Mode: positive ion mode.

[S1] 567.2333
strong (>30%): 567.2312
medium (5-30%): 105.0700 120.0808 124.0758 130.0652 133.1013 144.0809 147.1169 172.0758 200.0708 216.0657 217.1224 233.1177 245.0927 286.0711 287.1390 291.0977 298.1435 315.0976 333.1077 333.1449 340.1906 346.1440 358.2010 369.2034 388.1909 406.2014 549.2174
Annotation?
By mass alone: 147.1169 C11H15+, 144.0809 C10H10N+, 133.1013 C10H13+, 130.0652 C9H8N+, 124.0758 C7H10NO+, 120.0808 C8H10N+, 105.0700 C8H9+. No formula scored well. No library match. tR 4.4 min.

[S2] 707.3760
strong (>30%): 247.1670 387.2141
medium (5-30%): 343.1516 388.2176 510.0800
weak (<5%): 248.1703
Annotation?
Ranked ion formulas (unconfirmed): C39H56NaO10+ 0.45. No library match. tR 4.5 min.

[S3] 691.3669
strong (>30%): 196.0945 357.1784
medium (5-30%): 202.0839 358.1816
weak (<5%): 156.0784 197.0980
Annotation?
Ion formula probably C36H52N4NaO8+. Likely class: Carboxylic acids and derivatives. tR 4.4 min.
Fragment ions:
- 196.0945 = C8H15NNaO3+
- 202.0839 = C10H13NNaO2+
- 357.1784 = C18H26N2NaO4+

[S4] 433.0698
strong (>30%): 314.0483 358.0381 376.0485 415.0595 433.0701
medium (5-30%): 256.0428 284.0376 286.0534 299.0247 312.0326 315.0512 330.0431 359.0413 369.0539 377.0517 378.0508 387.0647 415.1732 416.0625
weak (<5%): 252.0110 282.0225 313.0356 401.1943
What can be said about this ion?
Likely iron adduct ion: FeC18H21N2O7+. tR 4.5 min.

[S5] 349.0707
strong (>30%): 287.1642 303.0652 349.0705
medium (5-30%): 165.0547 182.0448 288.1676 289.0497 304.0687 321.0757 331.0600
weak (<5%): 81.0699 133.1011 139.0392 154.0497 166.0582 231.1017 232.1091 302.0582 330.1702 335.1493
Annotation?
Ion C20H13O6+, likely [M+H]+ of C20H12O6; structure open. tR 4.5 min.

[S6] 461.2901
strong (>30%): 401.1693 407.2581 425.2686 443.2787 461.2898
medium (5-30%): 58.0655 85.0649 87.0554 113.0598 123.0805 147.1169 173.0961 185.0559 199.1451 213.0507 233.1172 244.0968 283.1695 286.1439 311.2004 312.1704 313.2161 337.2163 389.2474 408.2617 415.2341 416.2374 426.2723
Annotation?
Ion C27H41O6+, likely [M+H]+ of C27H40O6; structure open. tR 4.4 min.
Fragment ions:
- 85.0649 = C5H9O+
- 113.0598 = C6H9O2+
- 123.0805 = C8H11O+
- 147.1169 = C11H15+
- 173.0961 = C12H13O+
- 233.1172 = C14H17O3+
- 283.1695 = C19H23O2+
- 311.2004 = C21H27O2+
- 313.2161 = C21H29O2+
- 389.2474 = C27H33O2+ (H8O4 lost)
- 407.2581 = C27H35O3+ (3 H2O lost)
- 425.2686 = C27H37O4+ (2 H2O lost)
- 443.2787 = C27H39O5+ (H2O lost)
- 461.2898 = C27H41O6+ (precursor)

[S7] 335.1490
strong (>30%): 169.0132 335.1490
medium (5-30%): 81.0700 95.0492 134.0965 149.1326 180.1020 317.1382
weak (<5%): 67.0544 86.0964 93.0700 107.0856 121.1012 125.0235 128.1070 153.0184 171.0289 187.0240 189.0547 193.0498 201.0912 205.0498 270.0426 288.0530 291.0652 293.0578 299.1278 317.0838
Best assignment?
Mass differences fit H2O to 317.1382, 2 H2O to 299.1278. By mass alone: 171.0289 C7H7O5+, 149.1326 C11H17+, 134.0965 C9H12N+, 128.1070 C7H14NO+, 125.0235 C6H5O3+, 121.1012 C9H13+, 107.0856 C8H11+, 95.0492 C6H7O+, 93.0700 C7H9+, 86.0964 C5H12N+, 81.0700 C6H9+, 67.0544 C5H7+. No formula scored well. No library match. tR 4.5 min.

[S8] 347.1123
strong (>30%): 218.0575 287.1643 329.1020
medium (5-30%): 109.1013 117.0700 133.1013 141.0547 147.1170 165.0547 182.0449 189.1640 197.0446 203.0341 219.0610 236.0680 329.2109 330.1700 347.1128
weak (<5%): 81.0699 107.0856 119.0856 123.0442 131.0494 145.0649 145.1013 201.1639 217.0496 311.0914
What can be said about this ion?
Ion formula probably C18H19O7+. tR 4.5 min.
Fragment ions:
- 81.0699 = C6H9+
- 107.0856 = C8H11+
- 109.1013 = C8H13+
- 117.0700 = C9H9+
- 119.0856 = C9H11+
- 123.0442 = C7H7O2+
- 131.0494 = C9H7O+
- 133.1013 = C10H13+
- 141.0547 = C7H9O3+
- 145.0649 = C10H9O+
- 145.1013 = C11H13+
- 147.1170 = C11H15+
- 165.0547 = C9H9O3+
- 197.0446 = C9H9O5+
- 203.0341 = C11H7O4+
- 217.0496 = C12H9O4+
- 218.0575 = C12H10O4+•
- 236.0680 = C12H12O5+•
- 311.0914 = C18H15O5+ (2 H2O lost)
- 329.1020 = C18H17O6+ (H2O lost)
- 347.1128 = C18H19O7+ (precursor)

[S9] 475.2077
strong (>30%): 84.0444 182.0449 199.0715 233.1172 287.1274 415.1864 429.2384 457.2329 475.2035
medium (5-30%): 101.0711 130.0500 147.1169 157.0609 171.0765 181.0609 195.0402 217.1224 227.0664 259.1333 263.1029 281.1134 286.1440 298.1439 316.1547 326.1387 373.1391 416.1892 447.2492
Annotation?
Mass differences fit C2H4O2 to 415.1864. By mass alone: 171.0765 C7H11N2O3+, 157.0609 C6H9N2O3+, 147.1169 C11H15+, 130.0500 C5H8NO3+, 101.0711 C4H9N2O+, 84.0444 C4H6NO+. No formula scored well. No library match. tR 4.4 min.

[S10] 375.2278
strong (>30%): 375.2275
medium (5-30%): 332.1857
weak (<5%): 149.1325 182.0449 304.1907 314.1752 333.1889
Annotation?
Ranked ion formulas (unconfirmed): C21H31N2O4+ 0.84. Top candidate: [M+H]+ of C21H30N2O4. If C21H31N2O4+: peaks explained: 332.1857 C19H26NO4+, 314.1752 C19H24NO3+, 304.1907 C18H26NO3+, 182.0449 C8H8NO4+. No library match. tR 4.4 min.

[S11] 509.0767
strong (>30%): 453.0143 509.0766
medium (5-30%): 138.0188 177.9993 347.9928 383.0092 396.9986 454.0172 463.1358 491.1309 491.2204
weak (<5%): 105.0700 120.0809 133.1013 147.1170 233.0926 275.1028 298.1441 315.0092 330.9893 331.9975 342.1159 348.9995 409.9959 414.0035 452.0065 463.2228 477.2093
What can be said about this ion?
Mass differences fit C4H8 to 453.0143. By mass alone: 147.1170 C11H15+, 133.1013 C10H13+, 120.0809 C8H10N+. No formula scored well. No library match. tR 4.5 min.

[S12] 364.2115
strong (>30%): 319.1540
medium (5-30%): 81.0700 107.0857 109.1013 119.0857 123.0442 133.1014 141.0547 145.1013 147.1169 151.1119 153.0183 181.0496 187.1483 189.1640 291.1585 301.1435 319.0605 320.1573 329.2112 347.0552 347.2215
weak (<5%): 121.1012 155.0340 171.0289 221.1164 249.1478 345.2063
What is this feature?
Mass differences fit C2H7N to 319.1540. By mass alone: 151.1119 C10H15O+, 147.1169 C11H15+, 145.1013 C11H13+, 141.0547 C7H9O3+, 133.1014 C10H13+, 123.0442 C7H7O2+, 119.0857 C9H11+, 109.1013 C8H13+, 107.0857 C8H11+, 81.0700 C6H9+. Ranked ion formulas (unconfirmed): C20H30NO5+ 0.43. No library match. tR 4.4 min.

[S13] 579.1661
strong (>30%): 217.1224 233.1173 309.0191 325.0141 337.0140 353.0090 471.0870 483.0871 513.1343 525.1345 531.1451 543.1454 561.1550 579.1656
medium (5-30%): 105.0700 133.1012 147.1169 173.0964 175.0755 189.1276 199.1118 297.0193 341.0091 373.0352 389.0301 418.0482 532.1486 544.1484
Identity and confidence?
Mass differences fit H2O to 561.1550, 2 H2O to 543.1454, 3 H2O to 525.1345. Ranked ion formulas (unconfirmed): C34H27O9+ 0.77; C29H32NaO9S+ 0.17. If C34H27O9+: assigned ions: 561.1550 C34H25O8+, 543.1454 C34H23O7+, 531.1451 C33H23O7+, 525.1345 C34H21O6+, 513.1343 C33H21O6+, 233.1173 C14H17O3+, 217.1224 C14H17O2+, 199.1118 C14H15O+, 175.0755 C11H11O2+, 173.0964 C12H13O+, 147.1169 C11H15+, 133.1012 C10H13+, 105.0700 C8H9+. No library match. tR 4.4 min.

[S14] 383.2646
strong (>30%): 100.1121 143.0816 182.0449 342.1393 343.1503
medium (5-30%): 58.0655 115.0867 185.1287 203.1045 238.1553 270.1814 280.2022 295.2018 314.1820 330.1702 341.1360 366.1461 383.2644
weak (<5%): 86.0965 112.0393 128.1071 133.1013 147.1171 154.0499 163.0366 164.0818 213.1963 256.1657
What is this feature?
Ion C19H35N4O4+, likely [M+H]+ of C19H34N4O4; structure open. Likely class: Carboxylic acids and derivatives. tR 4.5 min.
Fragment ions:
- 58.0655 = C3H8N+
- 100.1121 = C6H14N+
- 115.0867 = C5H11N2O+
- 128.1071 = C7H14NO+
- 143.0816 = C6H11N2O2+
- 147.1171 = C11H15+
- 154.0499 = C7H8NO3+
- 164.0818 = C8H10N3O+
- 182.0449 = C8H8NO4+
- 185.1287 = C9H17N2O2+
- 203.1045 = C11H13N3O+•
- 213.1963 = C12H25N2O+
- 238.1553 = C12H20N3O2+
- 256.1657 = C12H22N3O3+
- 270.1814 = C13H24N3O3+
- 280.2022 = C15H26N3O2+
- 295.2018 = C16H27N2O3+ (C3H8N2O lost)
- 383.2644 = C19H35N4O4+ (precursor)

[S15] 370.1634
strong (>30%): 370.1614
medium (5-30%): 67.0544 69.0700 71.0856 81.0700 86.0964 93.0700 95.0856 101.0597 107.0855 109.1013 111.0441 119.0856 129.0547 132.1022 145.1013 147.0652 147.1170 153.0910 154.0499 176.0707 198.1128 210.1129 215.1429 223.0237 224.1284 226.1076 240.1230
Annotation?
Ion C19H25NNaO5+, likely [M+Na]+ of C19H25NO5; structure open. This ion alone may not settle the call. tR 4.4 min.
Fragment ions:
- 67.0544 = C5H7+
- 69.0700 = C5H9+
- 71.0856 = C5H11+
- 81.0700 = C6H9+
- 86.0964 = C5H12N+
- 93.0700 = C7H9+
- 95.0856 = C7H11+
- 101.0597 = C5H9O2+
- 107.0855 = C8H11+
- 109.1013 = C8H13+
- 111.0441 = C6H7O2+
- 119.0856 = C9H11+
- 129.0547 = C6H9O3+
- 132.1022 = C6H14NO2+
- 145.1013 = C11H13+
- 147.0652 = C6H11O4+
- 147.1170 = C11H15+
- 153.0910 = C9H13O2+
- 154.0499 = C7H8NO3+
- 176.0707 = C10H10NO2+
- 198.1128 = C10H16NO3+
- 210.1129 = C11H16NO3+
- 215.1429 = C15H19O+
- 224.1284 = C12H18NO3+
- 226.1076 = C11H16NO4+
- 240.1230 = C12H18NO4+
- 370.1614 = C19H25NNaO5+ (precursor)

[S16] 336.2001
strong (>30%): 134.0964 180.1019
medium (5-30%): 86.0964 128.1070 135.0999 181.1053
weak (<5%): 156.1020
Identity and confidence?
Ion C18H27N2O4+, likely [M+H]+ of C18H26N2O4; structure open. Likely class: Carboxylic acids and derivatives. What was isolated is the M+1 isotope of that ion. tR 4.4 min.

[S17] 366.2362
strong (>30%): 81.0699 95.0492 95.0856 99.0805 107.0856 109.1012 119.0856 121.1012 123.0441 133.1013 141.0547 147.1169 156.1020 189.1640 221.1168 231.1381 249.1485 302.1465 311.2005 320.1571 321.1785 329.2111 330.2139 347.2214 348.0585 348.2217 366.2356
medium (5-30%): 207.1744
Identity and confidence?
Ion C21H33O5+, likely [M+H]+ of C21H32O5; structure open. What was isolated is the M+1 isotope of that ion. tR 4.4 min.

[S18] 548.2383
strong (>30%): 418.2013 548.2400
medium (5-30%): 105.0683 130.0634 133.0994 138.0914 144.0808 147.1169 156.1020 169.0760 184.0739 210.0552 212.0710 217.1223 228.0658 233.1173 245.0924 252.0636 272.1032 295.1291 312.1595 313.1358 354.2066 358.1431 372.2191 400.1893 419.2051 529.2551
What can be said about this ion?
By mass alone: 156.1020 C8H14NO2+, 147.1169 C11H15+, 144.0808 C10H10N+, 138.0914 C8H12NO+. No formula scored well. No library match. tR 4.4 min.

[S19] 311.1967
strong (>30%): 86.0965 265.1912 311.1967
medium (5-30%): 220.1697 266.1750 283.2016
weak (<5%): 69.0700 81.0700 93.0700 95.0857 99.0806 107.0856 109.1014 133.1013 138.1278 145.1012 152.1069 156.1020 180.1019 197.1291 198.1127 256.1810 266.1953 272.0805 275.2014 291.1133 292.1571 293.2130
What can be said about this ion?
Ion formula probably C16H27N2O4+. This scan alone may not settle the call. tR 4.4 min.
Fragment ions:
- 69.0700 = C5H9+
- 81.0700 = C6H9+
- 86.0965 = C5H12N+
- 93.0700 = C7H9+
- 95.0857 = C7H11+
- 107.0856 = C8H11+
- 109.1014 = C8H13+
- 133.1013 = C10H13+
- 138.1278 = C9H16N+
- 145.1012 = C11H13+
- 152.1069 = C9H14NO+
- 156.1020 = C8H14NO2+
- 180.1019 = C10H14NO2+
- 197.1291 = C10H17N2O2+
- 198.1127 = C10H16NO3+
- 220.1697 = C14H22NO+ (C2H5NO3 lost)
- 265.1912 = C15H25N2O2+ (CH2O2 lost)
- 266.1750 = C15H24NO3+ (CH3NO lost)
- 283.2016 = C15H27N2O3+ (CO lost)
- 311.1967 = C16H27N2O4+ (precursor)

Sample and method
Organism or sample type: Alternaria
MS platform: Q Exactive
Material: fungal culture extract
Extract: ethyl acetate
Time: 3 weeks
Method: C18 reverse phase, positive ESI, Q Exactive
Study: Chemical and Genetic Fungal Diversity
MassIVE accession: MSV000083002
